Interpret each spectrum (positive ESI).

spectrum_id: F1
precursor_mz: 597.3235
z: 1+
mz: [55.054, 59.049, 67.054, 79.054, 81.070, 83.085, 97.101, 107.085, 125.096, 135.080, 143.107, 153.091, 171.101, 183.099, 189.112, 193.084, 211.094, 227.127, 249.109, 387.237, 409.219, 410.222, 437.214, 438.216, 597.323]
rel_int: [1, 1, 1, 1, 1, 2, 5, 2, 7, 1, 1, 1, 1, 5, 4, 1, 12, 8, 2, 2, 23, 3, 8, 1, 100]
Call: Ion formula probably C29H50NaO11+. Retention time: 5.7 min.
Peak formulas, by exact mass: 55.054 = C4H7+; 59.049 = C3H7O+; 83.085 = C6H11+; 97.101 = C7H13+; 107.085 = C8H11+; 125.096 = C8H13O+; 183.099 = C8H16NaO3+; 189.112 = C9H17O4+; 211.094 = C9H16NaO4+; 227.127 = C12H19O4+; 249.109 = C12H18NaO4+; 387.237 = C20H35O7+; 409.219 = C20H34NaO7+; 437.214 = C21H34NaO8+; 597.323 = precursor

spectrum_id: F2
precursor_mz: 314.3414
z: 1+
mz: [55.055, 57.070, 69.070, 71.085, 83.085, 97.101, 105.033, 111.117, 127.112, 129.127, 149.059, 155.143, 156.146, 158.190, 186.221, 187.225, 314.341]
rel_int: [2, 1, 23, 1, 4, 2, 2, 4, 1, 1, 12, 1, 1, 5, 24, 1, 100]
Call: Ion formula probably C20H44NO+. Retention time: 5.7 min.
Peak formulas, by exact mass: 55.055 = C4H7+; 57.070 = C4H9+; 69.070 = C5H9+; 83.085 = C6H11+; 97.101 = C7H13+; 111.117 = C8H15+; 129.127 = C8H17O+; 155.143 = C10H19O+; 158.190 = C10H24N+; 186.221 = C12H28N+; 314.341 = precursor

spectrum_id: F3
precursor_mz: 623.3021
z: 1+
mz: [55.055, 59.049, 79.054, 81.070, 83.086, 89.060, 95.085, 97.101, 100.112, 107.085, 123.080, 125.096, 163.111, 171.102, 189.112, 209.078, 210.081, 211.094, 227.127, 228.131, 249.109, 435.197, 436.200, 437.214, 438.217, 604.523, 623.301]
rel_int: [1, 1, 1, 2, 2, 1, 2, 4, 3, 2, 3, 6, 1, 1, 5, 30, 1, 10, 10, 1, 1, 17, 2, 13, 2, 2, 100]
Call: Ion formula probably C30H48NaO12+. Retention time: 5.7 min.
Peak formulas, by exact mass: 79.054 = C6H7+; 81.070 = C6H9+; 83.086 = C6H11+; 95.085 = C7H11+; 97.101 = C7H13+; 107.085 = C8H11+; 123.080 = C8H11O+; 125.096 = C8H13O+; 163.111 = C11H15O+; 189.112 = C9H17O4+; 209.078 = C9H14NaO4+; 211.094 = C9H16NaO4+; 227.127 = C12H19O4+; 249.109 = C12H18NaO4+; 435.197 = C21H32NaO8+; 437.214 = C21H34NaO8+; 623.301 = precursor

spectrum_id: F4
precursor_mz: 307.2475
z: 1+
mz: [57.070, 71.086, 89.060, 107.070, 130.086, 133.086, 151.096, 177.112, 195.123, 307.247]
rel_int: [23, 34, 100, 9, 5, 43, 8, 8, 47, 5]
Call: [M+H]+ of C16H34O5, probably CCCCCCCCOCCOCCOCCOCCO. Retention time: 5.6 min.
Peak formulas, by exact mass: 57.070 = C4H9+ (piece *CCCC); 71.086 = C5H11+ (piece *CCCCC); 89.060 = C4H9O2+ (piece *CCOCCO); 107.070 = C4H11O3+ (piece *OCCOCCO); 133.086 = C6H13O3+ (piece *CCOCCOCCO); 151.096 = C6H15O4+ (piece *OCCOCCOCCO); 177.112 = C8H17O4+ (piece *CCOCCOCCOCCO); 195.123 = C8H19O5+ (piece *OCCOCCOCCOCCO); 307.247 = precursor
Ranked candidates for C16H34O5 [M+H]+: 0.82 CCCCCCCCOCCOCCOCCOCCO; 0.18 other

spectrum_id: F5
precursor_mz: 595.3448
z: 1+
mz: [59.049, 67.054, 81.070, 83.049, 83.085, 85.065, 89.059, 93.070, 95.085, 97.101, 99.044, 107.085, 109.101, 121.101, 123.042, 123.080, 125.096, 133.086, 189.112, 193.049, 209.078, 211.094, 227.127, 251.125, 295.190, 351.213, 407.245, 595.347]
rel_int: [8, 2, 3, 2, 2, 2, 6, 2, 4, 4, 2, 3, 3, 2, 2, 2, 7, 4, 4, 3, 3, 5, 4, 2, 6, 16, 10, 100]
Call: Ion formula probably C30H52NaO10+. This ion alone may not settle the call. Retention time: 5.6 min.
Peak formulas, by exact mass: 59.049 = C3H7O+; 67.054 = C5H7+; 81.070 = C6H9+; 83.049 = C5H7O+; 83.085 = C6H11+; 85.065 = C5H9O+; 89.059 = C4H9O2+; 93.070 = C7H9+; 95.085 = C7H11+; 97.101 = C7H13+; 99.044 = C5H7O2+; 107.085 = C8H11+; 109.101 = C8H13+; 121.101 = C9H13+; 123.042 = C5H8NaO2+; 123.080 = C8H11O+; 125.096 = C8H13O+; 133.086 = C6H13O3+; 189.112 = C9H17O4+; 193.049 = C10H9O4+; 209.078 = C9H14NaO4+; 211.094 = C9H16NaO4+; 227.127 = C12H19O4+; 251.125 = C12H20NaO4+; 295.190 = C17H27O4+; 351.213 = C18H32NaO5+; 595.347 = precursor

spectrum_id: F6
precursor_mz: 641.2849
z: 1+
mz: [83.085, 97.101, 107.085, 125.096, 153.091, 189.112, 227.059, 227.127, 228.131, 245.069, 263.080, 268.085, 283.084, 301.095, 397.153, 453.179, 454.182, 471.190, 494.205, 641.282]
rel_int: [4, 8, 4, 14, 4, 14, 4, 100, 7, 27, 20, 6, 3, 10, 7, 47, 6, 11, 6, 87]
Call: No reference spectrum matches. Formula: undetermined. By mass alone: 125.096 C8H13O+, 97.101 C7H13+. Retention time: 5.8 min.

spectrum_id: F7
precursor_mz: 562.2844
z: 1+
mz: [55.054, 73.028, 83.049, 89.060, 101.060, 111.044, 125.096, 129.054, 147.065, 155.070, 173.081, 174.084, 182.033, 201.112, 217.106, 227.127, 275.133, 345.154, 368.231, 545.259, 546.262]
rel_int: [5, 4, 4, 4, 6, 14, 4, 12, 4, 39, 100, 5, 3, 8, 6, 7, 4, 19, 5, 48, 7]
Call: Likely formula C26H40O12 ([M+NH4]+, ion C26H44NO12+). Retention time: 5.8 min.
Peak formulas, by exact mass: 55.054 = C4H7+; 83.049 = C5H7O+; 89.060 = C4H9O2+; 101.060 = C5H9O2+; 111.044 = C6H7O2+; 129.054 = C6H9O3+; 147.065 = C6H11O4+; 155.070 = C8H11O3+; 173.081 = C8H13O4+; 201.112 = C10H17O4+; 217.106 = C10H17O5+; 227.127 = C12H19O4+; 345.154 = C16H25O8+; 545.259 = C26H41O12+

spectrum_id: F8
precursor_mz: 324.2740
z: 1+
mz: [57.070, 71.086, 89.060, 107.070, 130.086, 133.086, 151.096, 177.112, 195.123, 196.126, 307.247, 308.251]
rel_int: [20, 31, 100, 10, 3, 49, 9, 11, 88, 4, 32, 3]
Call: [M+NH4]+ of C16H34O5; best candidate, uncertain: CCCCCCCCOCCOCCOCCOCCO. Likely class: Organooxygen compounds. Retention time: 5.6 min.
Peak formulas, by exact mass: 57.070 = C4H9+; 71.086 = C5H11+; 89.060 = C4H9O2+; 107.070 = C4H11O3+; 133.086 = C6H13O3+; 151.096 = C6H15O4+; 177.112 = C8H17O4+; 195.123 = C8H19O5+; 307.247 = C16H35O5+
Ranked candidates for C16H34O5 [M+NH4]+: 0.65 CCCCCCCCOCCOCCOCCOCCO; 0.35 other

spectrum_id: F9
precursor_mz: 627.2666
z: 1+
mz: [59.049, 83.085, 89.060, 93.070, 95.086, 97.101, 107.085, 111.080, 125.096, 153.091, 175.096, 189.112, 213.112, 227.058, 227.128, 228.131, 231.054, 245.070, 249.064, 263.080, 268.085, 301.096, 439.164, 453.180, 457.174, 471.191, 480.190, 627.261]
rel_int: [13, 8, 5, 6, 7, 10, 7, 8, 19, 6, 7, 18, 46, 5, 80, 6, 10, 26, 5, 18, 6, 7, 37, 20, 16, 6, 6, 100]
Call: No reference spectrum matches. Formula: undetermined. By mass alone: 125.096 C8H13O+, 111.080 C7H11O+, 107.085 C8H11+, 97.101 C7H13+, 95.086 C7H11+, 93.070 C7H9+, 89.060 C4H9O2+, 83.085 C6H11+, 59.049 C3H7O+. Retention time: 5.6 min.

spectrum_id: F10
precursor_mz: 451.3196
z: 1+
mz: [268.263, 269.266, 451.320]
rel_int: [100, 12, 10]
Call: Tentatively CCCCCCCCCCCCCC(=O)NCCC[N+](C)(C)CC(O)CS(=O)(=O)[O-] or a related isomer (C22H46N2O5S, [M+H]+). Retention time: 5.7 min.
Peak formulas, by exact mass: 268.263 = C17H34NO+; 451.320 = precursor
Ranked candidates for C22H46N2O5S [M+H]+: 0.67 CCCCCCCCCCCCCC(=O)NCCC[N+](C)(C)CC(O)CS(=O)(=O)[O-]; 0.33 other

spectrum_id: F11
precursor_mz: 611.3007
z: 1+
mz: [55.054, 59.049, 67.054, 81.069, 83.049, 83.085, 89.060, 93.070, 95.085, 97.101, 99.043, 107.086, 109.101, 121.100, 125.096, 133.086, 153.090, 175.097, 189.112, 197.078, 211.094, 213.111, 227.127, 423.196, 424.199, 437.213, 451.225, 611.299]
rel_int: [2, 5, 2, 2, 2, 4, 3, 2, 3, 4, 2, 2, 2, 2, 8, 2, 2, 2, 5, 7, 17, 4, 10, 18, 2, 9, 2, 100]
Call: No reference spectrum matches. Formula: undetermined. By mass alone: 133.086 C6H13O3+, 125.096 C8H13O+, 109.101 C8H13+, 107.086 C8H11+, 97.101 C7H13+, 95.085 C7H11+, 93.070 C7H9+, 89.060 C4H9O2+, 83.085 C6H11+, 83.049 C5H7O+, 81.069 C6H9+, 67.054 C5H7+, 59.049 C3H7O+, 55.054 C4H7+. Retention time: 5.7 min.

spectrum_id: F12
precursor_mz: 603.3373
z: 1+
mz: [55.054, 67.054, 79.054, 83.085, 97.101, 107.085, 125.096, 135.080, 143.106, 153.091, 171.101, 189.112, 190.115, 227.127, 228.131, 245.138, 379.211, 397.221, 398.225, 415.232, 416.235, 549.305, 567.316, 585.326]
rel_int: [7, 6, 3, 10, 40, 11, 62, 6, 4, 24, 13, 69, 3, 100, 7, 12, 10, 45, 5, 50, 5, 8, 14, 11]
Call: Ion formula probably C30H51O12+. Retention time: 5.8 min.
Peak formulas, by exact mass: 55.054 = C4H7+; 67.054 = C5H7+; 83.085 = C6H11+; 97.101 = C7H13+; 107.085 = C8H11+; 125.096 = C8H13O+; 135.080 = C9H11O+; 143.106 = C8H15O2+; 153.091 = C9H13O2+; 171.101 = C9H15O3+; 189.112 = C9H17O4+; 227.127 = C12H19O4+; 245.138 = C12H21O5+; 379.211 = C21H31O6+; 397.221 = C21H33O7+; 415.232 = C21H35O8+; 549.305 = C30H45O9+; 567.316 = C30H47O10+; 585.326 = C30H49O11+

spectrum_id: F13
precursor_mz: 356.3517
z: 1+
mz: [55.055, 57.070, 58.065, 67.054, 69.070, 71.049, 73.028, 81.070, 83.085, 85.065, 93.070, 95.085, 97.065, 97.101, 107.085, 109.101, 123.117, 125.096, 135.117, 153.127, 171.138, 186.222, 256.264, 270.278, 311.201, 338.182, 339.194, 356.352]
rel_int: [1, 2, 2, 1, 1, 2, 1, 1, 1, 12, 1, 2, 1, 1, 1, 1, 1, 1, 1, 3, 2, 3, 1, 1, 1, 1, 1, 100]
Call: Ion formula probably C22H46NO2+. Retention time: 5.7 min.
Peak formulas, by exact mass: 55.055 = C4H7+; 57.070 = C4H9+; 58.065 = C3H8N+; 67.054 = C5H7+; 69.070 = C5H9+; 71.049 = C4H7O+; 73.028 = C3H5O2+; 81.070 = C6H9+; 83.085 = C6H11+; 85.065 = C5H9O+; 93.070 = C7H9+; 95.085 = C7H11+; 97.065 = C6H9O+; 97.101 = C7H13+; 107.085 = C8H11+; 109.101 = C8H13+; 123.117 = C9H15+; 125.096 = C8H13O+; 135.117 = C10H15+; 153.127 = C10H17O+; 171.138 = C10H19O2+; 186.222 = C12H28N+; 256.264 = C16H34NO+; 270.278 = C17H36NO+; 356.352 = precursor

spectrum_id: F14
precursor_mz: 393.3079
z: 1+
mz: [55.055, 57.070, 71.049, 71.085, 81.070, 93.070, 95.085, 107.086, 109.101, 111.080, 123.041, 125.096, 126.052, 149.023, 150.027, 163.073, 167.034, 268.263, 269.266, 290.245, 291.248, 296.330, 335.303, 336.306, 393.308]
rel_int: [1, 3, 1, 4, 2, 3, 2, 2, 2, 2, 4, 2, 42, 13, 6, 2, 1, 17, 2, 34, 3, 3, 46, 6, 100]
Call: [M+Na]+ of C21H42N2O3; probably Myristamidopropyl betaine, CCCCCCCCCCCCCC(=O)NCCC[N+](C)(C)CC(=O)[O-] or a near isomer. Likely class: Carboxylic acids and derivatives. Retention time: 5.8 min.
Peak formulas, by exact mass: 57.070 = C4H9+; 71.085 = C5H11+; 81.070 = C6H9+; 93.070 = C7H9+; 95.085 = C7H11+; 107.086 = C8H11+; 123.041 = C5H8NaO2+; 125.096 = C8H13O+; 126.052 = C4H9NNaO2+; 268.263 = C17H34NO+; 290.245 = C17H33NNaO+; 296.330 = C20H42N+; 335.303 = C19H40N2NaO+; 393.308 = precursor
Ranked candidates for C21H42N2O3 [M+Na]+: 0.70 Myristamidopropyl betaine, CCCCCCCCCCCCCC(=O)NCCC[N+](C)(C)CC(=O)[O-]; 0.30 other

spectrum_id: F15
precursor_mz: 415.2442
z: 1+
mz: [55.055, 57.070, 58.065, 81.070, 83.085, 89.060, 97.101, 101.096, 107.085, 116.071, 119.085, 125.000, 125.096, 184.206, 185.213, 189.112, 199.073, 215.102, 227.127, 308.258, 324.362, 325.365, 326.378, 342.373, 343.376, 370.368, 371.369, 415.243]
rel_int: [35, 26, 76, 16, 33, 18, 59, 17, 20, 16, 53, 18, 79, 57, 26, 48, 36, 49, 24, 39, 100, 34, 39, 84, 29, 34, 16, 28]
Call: The ion is C18H40O8P+. This scan alone may not settle the call. Retention time: 5.6 min.

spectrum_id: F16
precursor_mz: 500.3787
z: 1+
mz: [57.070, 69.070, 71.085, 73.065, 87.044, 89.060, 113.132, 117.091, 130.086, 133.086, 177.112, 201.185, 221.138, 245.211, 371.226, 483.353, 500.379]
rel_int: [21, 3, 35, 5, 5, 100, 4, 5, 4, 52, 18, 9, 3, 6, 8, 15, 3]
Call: [M+NH4]+ of C24H50O9; best candidate, uncertain: CCCCCCCCOCCOCCOCCOCCOCCOCCOCCOCCO. Retention time: 5.7 min.
Peak formulas, by exact mass: 57.070 = C4H9+; 71.085 = C5H11+; 73.065 = C4H9O+; 87.044 = C4H7O2+; 89.060 = C4H9O2+; 113.132 = C8H17+; 117.091 = C6H13O2+; 133.086 = C6H13O3+; 177.112 = C8H17O4+; 201.185 = C12H25O2+; 245.211 = C14H29O3+; 371.226 = C16H35O9+; 483.353 = C24H51O9+; 500.379 = precursor
Ranked candidates for C24H50O9 [M+NH4]+: 0.65 CCCCCCCCOCCOCCOCCOCCOCCOCCOCCOCCO; 0.35 other

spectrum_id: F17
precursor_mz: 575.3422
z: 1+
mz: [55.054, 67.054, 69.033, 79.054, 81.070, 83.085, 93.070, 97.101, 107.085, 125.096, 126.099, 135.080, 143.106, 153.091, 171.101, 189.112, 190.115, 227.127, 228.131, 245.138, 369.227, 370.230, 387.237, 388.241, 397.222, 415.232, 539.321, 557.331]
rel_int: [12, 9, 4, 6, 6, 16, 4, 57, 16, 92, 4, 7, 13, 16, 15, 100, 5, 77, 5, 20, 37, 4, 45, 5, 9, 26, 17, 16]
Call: Ion formula probably C29H51O11+. Retention time: 5.7 min.
Peak formulas, by exact mass: 55.054 = C4H7+; 67.054 = C5H7+; 69.033 = C4H5O+; 79.054 = C6H7+; 81.070 = C6H9+; 83.085 = C6H11+; 97.101 = C7H13+; 107.085 = C8H11+; 125.096 = C8H13O+; 135.080 = C9H11O+; 143.106 = C8H15O2+; 153.091 = C9H13O2+; 171.101 = C9H15O3+; 189.112 = C9H17O4+; 227.127 = C12H19O4+; 245.138 = C12H21O5+; 369.227 = C20H33O6+; 387.237 = C20H35O7+; 397.222 = C21H33O7+; 415.232 = C21H35O8+; 539.321 = C29H47O9+; 557.331 = C29H49O10+

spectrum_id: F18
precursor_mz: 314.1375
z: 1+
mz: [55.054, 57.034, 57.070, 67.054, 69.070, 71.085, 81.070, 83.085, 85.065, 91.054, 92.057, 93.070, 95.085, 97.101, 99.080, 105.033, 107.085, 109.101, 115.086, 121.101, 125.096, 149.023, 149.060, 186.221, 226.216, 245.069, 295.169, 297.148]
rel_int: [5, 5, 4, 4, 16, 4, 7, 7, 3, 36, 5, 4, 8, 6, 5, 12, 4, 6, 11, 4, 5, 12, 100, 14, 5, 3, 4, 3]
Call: Ion formula probably C18H20NO4+. Retention time: 5.6 min.
Peak formulas, by exact mass: 55.054 = C4H7+; 57.034 = C3H5O+; 69.070 = C5H9+; 81.070 = C6H9+; 83.085 = C6H11+; 91.054 = C7H7+; 93.070 = C7H9+; 95.085 = C7H11+; 97.101 = C7H13+; 99.080 = C6H11O+; 105.033 = C7H5O+; 109.101 = C8H13+; 125.096 = C8H13O+; 149.023 = C8H5O3+; 149.060 = C9H9O2+

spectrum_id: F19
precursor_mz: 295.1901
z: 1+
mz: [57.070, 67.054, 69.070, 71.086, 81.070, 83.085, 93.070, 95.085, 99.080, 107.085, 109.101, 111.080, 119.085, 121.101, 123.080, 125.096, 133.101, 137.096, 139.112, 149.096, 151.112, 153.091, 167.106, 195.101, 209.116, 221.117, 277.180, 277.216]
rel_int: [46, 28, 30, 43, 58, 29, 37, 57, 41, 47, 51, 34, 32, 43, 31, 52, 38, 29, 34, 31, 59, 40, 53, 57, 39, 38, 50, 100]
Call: The ion is C17H27O4+. Retention time: 5.7 min.
Peak formulas, by exact mass: 57.070 = C4H9+; 67.054 = C5H7+; 69.070 = C5H9+; 71.086 = C5H11+; 81.070 = C6H9+; 83.085 = C6H11+; 93.070 = C7H9+; 95.085 = C7H11+; 99.080 = C6H11O+; 107.085 = C8H11+; 109.101 = C8H13+; 111.080 = C7H11O+; 119.085 = C9H11+; 121.101 = C9H13+; 123.080 = C8H11O+; 125.096 = C8H13O+; 133.101 = C10H13+; 137.096 = C9H13O+; 139.112 = C9H15O+; 149.096 = C10H13O+; 151.112 = C10H15O+; 153.091 = C9H13O2+; 167.106 = C10H15O2+; 195.101 = C11H15O3+; 209.116 = C12H17O3+; 221.117 = C13H17O3+; 277.180 = C17H25O3+

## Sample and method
Source given for the study: built environment
MS platform: Q Exactive
Sample metadata: extract: 50% ethanol; setting: research building; material: cloth surface swab; method: C18 positive ESI Q Exactive Plus; surface location: elevatorFloor
Project: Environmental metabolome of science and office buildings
